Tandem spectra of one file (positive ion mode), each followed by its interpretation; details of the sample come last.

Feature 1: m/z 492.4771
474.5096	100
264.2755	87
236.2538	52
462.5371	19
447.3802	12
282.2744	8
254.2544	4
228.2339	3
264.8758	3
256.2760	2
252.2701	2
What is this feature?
Tentative composition C32H62NO2+. Much of the strong signal is not assigned to this ion. Observed at 52.1 min.

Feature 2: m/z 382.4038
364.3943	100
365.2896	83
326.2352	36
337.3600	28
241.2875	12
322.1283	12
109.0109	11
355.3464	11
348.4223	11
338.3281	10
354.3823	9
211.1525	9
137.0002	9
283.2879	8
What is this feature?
Tentative composition C25H52NO+. Much of the strong signal is not assigned to this ion. Observed at 52.9 min.

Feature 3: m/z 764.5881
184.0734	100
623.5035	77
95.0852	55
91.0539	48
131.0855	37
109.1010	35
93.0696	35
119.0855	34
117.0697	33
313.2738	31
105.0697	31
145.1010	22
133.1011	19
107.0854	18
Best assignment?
Low-mass fragments fit 145.1010 C11H13+, 133.1011 C10H13+, 131.0855 C10H11+, 119.0855 C9H11+, 117.0697 C9H9+, 109.1010 C8H13+, 107.0854 C8H11+, 105.0697 C8H9+, 95.0852 C7H11+, 93.0696 C7H9+, 91.0539 C7H7+. Possible markers: 91.0539 (benzyl or tropylium). No formula scored well. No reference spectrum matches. Observed at 52.9 min.

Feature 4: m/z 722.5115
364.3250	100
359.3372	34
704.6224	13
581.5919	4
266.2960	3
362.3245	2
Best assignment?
The ion is C41H73NO7P+. This scan alone may not settle the call. Confidence 0.98. Observed at 53.4 min.

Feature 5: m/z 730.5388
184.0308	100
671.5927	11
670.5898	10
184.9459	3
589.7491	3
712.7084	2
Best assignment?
Tentative composition C40H77NO8P+. Confidence 0.71. Observed at 53.6 min.

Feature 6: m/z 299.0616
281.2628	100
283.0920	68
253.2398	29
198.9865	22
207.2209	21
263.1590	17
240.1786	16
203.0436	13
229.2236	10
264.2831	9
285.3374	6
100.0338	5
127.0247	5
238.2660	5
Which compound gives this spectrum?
Tentative composition C12H16N2O3PS+. This scan alone may not settle the call. Much of the strong signal is not assigned to this ion. Observed at 55.3 min.

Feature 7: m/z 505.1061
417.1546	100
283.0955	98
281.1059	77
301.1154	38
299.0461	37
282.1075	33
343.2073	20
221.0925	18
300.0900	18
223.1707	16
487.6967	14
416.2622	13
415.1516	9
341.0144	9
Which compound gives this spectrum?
Reads as siloxane background ion. This scan alone may not settle the call. Confidence 0.93. Observed at 55.5 min.

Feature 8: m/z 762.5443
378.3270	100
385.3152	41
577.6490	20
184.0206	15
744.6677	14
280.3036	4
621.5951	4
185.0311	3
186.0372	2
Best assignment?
Tentative composition C44H77NO7P+. Class: Glycerophospholipids. This scan alone may not settle the call. Confidence 0.74. Observed at 56.1 min.

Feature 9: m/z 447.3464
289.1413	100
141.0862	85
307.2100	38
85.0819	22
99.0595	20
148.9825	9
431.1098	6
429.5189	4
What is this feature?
Tentative composition C28H47O4+. Much of the strong signal is not assigned to this ion. Observed at 57.4 min.

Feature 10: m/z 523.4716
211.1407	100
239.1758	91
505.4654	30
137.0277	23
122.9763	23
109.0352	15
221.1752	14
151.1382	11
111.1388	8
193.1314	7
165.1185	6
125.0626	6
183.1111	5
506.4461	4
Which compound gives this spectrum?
The ion is C33H63O4+. This scan alone may not settle the call. Much of the strong signal is not assigned to this ion. Observed at 58.3 min.

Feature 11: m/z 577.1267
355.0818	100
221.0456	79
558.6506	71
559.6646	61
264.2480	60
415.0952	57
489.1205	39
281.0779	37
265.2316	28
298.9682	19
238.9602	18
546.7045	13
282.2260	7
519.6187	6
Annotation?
Reads as siloxane background ion. This scan alone may not settle the call. Confidence 0.93. Observed at 58.5 min.

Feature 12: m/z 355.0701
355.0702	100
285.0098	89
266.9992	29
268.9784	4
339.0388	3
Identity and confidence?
Reads as siloxane background ion. Confidence 0.95. Observed at 58.5 min.

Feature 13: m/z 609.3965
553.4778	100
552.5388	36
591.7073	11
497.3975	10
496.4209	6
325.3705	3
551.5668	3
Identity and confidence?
Tentative composition C38H56O4P+. What was isolated is the M+2 isotope of that ion. Observed at 58.6 min.

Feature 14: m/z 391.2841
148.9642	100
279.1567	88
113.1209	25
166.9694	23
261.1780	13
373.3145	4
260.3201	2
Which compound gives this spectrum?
Tentative composition C24H39O4+. Much of the strong signal is not assigned to this ion. Observed at 59.1 min.

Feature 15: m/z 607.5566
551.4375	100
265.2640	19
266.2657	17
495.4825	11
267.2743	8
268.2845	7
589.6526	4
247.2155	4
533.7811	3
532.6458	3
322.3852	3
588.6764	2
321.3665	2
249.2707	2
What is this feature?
Tentative composition C39H73O4+. What was isolated is the M+2 isotope of that ion. Observed at 59.7 min.

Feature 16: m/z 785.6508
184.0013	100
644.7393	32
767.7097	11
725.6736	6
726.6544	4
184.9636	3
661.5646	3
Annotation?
Probably SM 40:2;O2, C45H89N2O6P, as [M+H]+. Confidence 0.81. Observed at 59.9 min.
Annotated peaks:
  184.0013 C3H7NO6P+

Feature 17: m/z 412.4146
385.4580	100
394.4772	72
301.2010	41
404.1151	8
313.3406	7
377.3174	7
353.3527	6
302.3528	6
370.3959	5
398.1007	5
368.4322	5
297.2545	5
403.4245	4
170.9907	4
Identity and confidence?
Tentative composition C26H54NO2+. Much of the strong signal is not assigned to this ion. Observed at 60.8 min.

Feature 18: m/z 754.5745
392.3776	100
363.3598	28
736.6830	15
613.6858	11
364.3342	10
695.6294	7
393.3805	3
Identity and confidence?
The ion is C43H81NO7P+. This scan alone may not settle the call. Much of the strong signal is not assigned to this ion. Observed at 60.9 min.

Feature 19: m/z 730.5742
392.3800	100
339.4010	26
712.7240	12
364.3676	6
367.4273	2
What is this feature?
The ion is C41H81NO7P+. This scan alone may not settle the call. Much of the strong signal is not assigned to this ion. Observed at 61.2 min.

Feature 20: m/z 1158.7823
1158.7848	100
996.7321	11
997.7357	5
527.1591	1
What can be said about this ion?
Tentatively CCCCCCCCCCCCCC=CC(O)C(COC1OC(CO)C(O)C(OC2OC(CO)C(O)C(O)C2O)C1OC1OC(CO)C(O)C(O)C1O)NC(=O)CCCCCCCCCCCCCCCCCCCCCCC or a related isomer (C60H113NO18, [M+Na]+). Confidence 0.52. Observed at 61.5 min.
Candidates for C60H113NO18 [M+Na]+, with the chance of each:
  0.33 CCCCCCCCCCCCCC=CC(O)C(COC1OC(CO)C(O)C(OC2OC(CO)C(O)C(O)C2O)C1OC1OC(CO)C(O)C(O)C1O)NC(=O)CCCCCCCCCCCCCCCCCCCCCCC
  0.09 CCCCCCCCCCCCCC=CC(O)C(COC1OC(COC2OC(CO)C(OC3OC(CO)C(O)C(O)C3O)C(O)C2O)C(O)C(O)C1O)NC(=O)CCCCCCCCCCCCCCCCCCCCCCC
  0.07 CCCCCCCCCCCCCC=CC(O)C(COC1OC(CO)C(OC2OC(CO)C(OC3OC(CO)C(O)C(O)C3O)C(O)C2O)C(O)C1O)NC(=O)CCCCCCCCCCCCCCCCCCCCCCC
  0.05 iGb3Cer d18:1/24:0, CCCCCCCCCCCCCC=CC(O)C(COC1OC(CO)C(OC2OC(CO)C(O)C(OC3OC(CO)C(O)C(O)C3O)C2O)C(O)C1O)NC(=O)CCCCCCCCCCCCCCCCCCCCCCC
  0.46 not listed
Annotated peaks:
  996.7321 C54H103NNaO13+
  1158.7848 C60H113NNaO18+ (precursor)

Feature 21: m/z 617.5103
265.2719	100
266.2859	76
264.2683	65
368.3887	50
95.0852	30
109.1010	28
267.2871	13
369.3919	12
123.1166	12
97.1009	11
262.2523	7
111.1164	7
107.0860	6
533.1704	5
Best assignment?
Tentative composition C37H70NaO5+. This scan alone may not settle the call. Observed at 61.5 min.

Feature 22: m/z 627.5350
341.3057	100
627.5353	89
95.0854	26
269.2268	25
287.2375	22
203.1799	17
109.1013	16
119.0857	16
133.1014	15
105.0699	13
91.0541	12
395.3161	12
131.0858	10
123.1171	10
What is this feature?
Tentative composition C41H71O4+. Class: Glycerolipids. Confidence 0.87. Observed at 61.7 min.
Annotated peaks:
  91.0541 C7H7+
  95.0854 C7H11+
  105.0699 C8H9+
  109.1013 C8H13+
  119.0857 C9H11+
  123.1171 C9H15+
  131.0858 C10H11+
  133.1014 C10H13+
  203.1799 C15H23+
  269.2268 C20H29+
  287.2375 C20H31O+
  341.3057 C21H41O3+
  395.3161 C24H43O4+
  627.5353 C41H71O4+ (precursor)

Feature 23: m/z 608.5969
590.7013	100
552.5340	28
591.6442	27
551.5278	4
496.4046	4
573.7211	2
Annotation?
Reads as inorganic or metal-containing ion. Confidence 0.65. Observed at 63.0 min.

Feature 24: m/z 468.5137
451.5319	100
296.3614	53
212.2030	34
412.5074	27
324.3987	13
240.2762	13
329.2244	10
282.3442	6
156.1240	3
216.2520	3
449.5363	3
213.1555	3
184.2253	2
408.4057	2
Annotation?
Tentative composition C31H66NO+. This scan alone may not settle the call. Much of the strong signal is not assigned to this ion. Observed at 63.2 min.

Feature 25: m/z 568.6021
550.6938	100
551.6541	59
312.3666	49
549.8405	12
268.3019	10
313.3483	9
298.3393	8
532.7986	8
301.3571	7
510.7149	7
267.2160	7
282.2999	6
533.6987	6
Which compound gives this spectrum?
Tentative composition C37H78NO2+. This scan alone may not settle the call. Observed at 63.3 min.

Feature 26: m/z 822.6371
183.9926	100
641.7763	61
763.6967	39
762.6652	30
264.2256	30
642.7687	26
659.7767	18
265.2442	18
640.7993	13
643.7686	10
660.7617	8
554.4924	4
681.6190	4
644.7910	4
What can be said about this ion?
Tentative composition C48H89NO7P+. Much of the strong signal is not assigned to this ion. Observed at 63.3 min.

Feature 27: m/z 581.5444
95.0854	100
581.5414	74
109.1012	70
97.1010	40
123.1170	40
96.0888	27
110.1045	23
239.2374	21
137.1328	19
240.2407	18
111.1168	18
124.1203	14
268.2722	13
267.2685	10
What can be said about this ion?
Low-mass fragments fit 137.1328 C10H17+, 123.1170 C9H15+, 111.1168 C8H15+, 109.1012 C8H13+, 97.1010 C7H13+, 95.0854 C7H11+. No formula scored well. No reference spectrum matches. Observed at 63.4 min.

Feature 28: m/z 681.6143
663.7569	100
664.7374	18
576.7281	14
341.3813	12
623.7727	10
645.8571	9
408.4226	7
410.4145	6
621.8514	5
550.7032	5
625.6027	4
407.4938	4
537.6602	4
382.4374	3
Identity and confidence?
Reads as inorganic or metal-containing ion. Confidence 0.65. Observed at 63.6 min.

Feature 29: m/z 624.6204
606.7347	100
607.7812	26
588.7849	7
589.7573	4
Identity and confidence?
Tentative composition C40H80NO3+. What was isolated is the M+2 isotope of that ion. Observed at 63.9 min.

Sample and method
Sample origin: Homo sapiens
Instrument: LTQ Orbitrap Velos
This injection: time: 36 h; material: primary lung fibroblasts; treatment: icMERS-CoV infection; method: lipidomics LC-MS/MS, positive mode, HSS T3, LTQ Orbitrap Velos
Study: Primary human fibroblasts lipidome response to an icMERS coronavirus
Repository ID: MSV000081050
